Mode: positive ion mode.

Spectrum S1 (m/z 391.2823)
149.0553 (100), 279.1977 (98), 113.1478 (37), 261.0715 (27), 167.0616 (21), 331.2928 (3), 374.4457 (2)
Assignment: Best ion formula, uncertain: C24H39O4+. A better scan would help confirm this. Some main peaks are unassigned, so the spectrum may be mixed. It comes off at 78.3 min.

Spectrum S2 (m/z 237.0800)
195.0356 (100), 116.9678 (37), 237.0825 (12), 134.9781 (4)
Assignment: Reads as calcium adduct ion (CaC8H21O3S+). Estimated probability 0.93. It comes off at 77.4 min.

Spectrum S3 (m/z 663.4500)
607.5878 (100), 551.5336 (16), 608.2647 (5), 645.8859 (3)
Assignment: Ion formula C42H64O4P+; adduct and structure open. A better scan would help confirm this. Some main peaks are unassigned, so the spectrum may be mixed. It comes off at 77.4 min.

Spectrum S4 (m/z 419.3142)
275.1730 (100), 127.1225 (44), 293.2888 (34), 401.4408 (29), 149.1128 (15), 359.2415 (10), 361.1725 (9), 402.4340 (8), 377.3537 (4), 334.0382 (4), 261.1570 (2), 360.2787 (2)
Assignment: Best ion formula, uncertain: C26H43O4+. A better scan would help confirm this. Some main peaks are unassigned, so the spectrum may be mixed. It comes off at 78.2 min.

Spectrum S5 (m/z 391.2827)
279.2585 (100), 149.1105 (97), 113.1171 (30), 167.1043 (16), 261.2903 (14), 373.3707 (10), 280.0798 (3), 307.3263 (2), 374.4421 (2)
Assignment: Best ion formula, uncertain: C24H39O4+. A better scan would help confirm this. Some main peaks are unassigned, so the spectrum may be mixed. It comes off at 77.3 min.

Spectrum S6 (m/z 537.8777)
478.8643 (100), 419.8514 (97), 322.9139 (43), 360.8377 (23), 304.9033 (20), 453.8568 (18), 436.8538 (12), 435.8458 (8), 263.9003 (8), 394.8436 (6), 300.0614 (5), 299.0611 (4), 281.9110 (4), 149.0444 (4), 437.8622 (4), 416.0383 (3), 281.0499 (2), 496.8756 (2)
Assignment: Reads as inorganic or metal-containing ion. Estimated probability 0.80. It comes off at 77.3 min.

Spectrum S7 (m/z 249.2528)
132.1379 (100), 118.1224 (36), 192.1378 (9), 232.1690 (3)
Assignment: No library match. Formula: undetermined. Low-mass fragments fit 132.1379 C7H18NO+, 118.1224 C6H16NO+. It comes off at 77.7 min.

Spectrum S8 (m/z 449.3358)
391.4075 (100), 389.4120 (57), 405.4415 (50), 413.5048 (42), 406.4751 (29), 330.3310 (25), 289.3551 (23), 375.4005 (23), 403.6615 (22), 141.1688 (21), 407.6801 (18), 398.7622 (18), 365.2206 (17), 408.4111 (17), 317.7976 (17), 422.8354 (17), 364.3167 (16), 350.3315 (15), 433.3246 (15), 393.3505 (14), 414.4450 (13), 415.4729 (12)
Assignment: Best ion formula, uncertain: C26H45N2O4+. A better scan would help confirm this. Some main peaks are unassigned, so the spectrum may be mixed. It comes off at 78.0 min.

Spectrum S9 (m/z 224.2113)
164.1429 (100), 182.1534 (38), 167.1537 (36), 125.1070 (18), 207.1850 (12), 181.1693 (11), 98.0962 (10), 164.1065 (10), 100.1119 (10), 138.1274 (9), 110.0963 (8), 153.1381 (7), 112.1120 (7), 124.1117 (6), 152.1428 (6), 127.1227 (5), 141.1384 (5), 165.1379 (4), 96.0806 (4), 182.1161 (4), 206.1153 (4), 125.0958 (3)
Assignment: Likely formula C13H25N3 ([M+H]+, ion C13H26N3+). Estimated probability 0.87. It comes off at 77.7 min.
Chance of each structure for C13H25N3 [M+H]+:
- CC(C)C1N2CC3(C)CN1CC(C)(C2)C3N: 0.11
- not listed: 0.89
Fragment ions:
- 207.1850: C13H23N2+
- 181.1693: C11H21N2+
- 167.1537: C10H19N2+
- 165.1379: C10H17N2+
- 164.1429: C11H18N+
- 153.1381: C9H17N2+
- 152.1428: C10H18N+
- 141.1384: C8H17N2+
- 138.1274: C9H16N+
- 127.1227: C7H15N2+
- 125.1070: C7H13N2+
- 124.1117: C8H14N+
- 112.1120: C7H14N+
- 110.0963: C7H12N+
- 100.1119: C6H14N+
- 98.0962: C6H12N+

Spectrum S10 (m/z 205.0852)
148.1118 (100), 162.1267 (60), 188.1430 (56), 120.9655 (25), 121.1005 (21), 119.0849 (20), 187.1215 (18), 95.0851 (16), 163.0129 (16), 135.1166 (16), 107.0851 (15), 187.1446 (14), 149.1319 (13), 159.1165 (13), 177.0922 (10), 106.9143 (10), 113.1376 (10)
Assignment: Best ion formula, uncertain: C12H13O3+. A better scan would help confirm this. It comes off at 77.3 min.

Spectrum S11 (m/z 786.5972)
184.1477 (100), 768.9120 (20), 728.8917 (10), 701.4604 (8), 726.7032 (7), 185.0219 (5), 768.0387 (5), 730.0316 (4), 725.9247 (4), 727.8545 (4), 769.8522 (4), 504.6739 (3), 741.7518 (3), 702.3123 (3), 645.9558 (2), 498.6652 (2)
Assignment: Best ion formula, uncertain: C44H85NO8P+. Some main peaks are unassigned, so the spectrum may be mixed. It comes off at 78.0 min.

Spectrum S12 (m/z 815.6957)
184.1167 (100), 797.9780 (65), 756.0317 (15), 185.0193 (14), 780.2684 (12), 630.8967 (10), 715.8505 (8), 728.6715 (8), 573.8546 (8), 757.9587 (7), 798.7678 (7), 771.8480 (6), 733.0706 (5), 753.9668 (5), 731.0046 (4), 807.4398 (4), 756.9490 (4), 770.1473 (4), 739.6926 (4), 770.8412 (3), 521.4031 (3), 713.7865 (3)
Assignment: Best ion formula, uncertain: C47H96N2O6P+. It comes off at 78.3 min.

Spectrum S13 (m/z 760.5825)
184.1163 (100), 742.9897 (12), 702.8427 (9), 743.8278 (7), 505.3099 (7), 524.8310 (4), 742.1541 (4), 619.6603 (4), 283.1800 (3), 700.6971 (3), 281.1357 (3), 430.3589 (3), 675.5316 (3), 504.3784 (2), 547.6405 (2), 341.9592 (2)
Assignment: Ion formula C42H83NO8P+; adduct and structure open. A better scan would help confirm this. Some main peaks are unassigned, so the spectrum may be mixed. It comes off at 77.5 min.

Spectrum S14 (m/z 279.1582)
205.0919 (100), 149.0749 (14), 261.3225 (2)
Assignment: Best ion formula, uncertain: C16H23O4+. A better scan would help confirm this. Some main peaks are unassigned, so the spectrum may be mixed. It comes off at 77.9 min.

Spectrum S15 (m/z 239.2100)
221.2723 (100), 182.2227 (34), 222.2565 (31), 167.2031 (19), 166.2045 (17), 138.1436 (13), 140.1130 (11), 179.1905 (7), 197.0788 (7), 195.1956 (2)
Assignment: Ion formula C14H27N2O+; adduct and structure open. A better scan would help confirm this. Some main peaks are unassigned, so the spectrum may be mixed. It comes off at 77.3 min.

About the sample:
Sample origin: Homo sapiens
Instrument: LTQ Orbitrap Velos
Material: primary human airway epithelial cells
Method: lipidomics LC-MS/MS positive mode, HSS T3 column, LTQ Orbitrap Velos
Time: 36 h
Treatment: icMERS-CoV infection
Data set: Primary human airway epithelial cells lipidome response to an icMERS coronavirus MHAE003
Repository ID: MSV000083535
